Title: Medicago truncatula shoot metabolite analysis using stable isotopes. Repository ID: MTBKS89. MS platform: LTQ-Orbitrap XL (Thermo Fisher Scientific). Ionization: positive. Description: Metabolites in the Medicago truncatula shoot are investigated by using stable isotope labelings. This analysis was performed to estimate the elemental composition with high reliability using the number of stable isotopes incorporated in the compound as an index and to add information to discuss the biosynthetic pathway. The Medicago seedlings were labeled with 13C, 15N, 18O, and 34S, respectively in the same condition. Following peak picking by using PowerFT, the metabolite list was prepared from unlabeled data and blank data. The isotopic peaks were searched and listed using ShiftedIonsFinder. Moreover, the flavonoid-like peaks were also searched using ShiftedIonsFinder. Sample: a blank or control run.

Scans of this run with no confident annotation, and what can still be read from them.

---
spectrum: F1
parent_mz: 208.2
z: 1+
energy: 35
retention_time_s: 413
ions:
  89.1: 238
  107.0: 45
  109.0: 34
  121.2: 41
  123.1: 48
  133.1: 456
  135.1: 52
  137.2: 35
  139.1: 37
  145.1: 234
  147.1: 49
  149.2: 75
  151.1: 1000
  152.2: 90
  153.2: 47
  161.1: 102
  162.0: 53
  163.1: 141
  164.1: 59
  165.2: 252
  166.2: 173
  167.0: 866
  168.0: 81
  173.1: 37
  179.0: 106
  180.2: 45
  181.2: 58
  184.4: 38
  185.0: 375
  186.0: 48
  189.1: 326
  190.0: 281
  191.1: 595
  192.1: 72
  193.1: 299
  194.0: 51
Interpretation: Best ion formula, uncertain: C10H26NO3+. This spectrum alone may not be enough to confirm it.

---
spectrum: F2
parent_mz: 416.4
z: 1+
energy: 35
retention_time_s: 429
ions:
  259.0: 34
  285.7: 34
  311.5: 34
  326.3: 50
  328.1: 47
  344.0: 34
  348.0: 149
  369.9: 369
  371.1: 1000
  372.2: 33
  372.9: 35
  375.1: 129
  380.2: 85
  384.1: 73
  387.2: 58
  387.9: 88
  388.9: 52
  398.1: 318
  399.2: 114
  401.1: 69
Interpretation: Best ion formula, uncertain: C24H50NO4+. This spectrum alone may not be enough to confirm it.

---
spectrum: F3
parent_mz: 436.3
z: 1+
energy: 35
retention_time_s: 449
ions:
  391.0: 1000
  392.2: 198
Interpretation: Best ion formula, uncertain: C26H46NO4+. This spectrum alone may not be enough to confirm it.
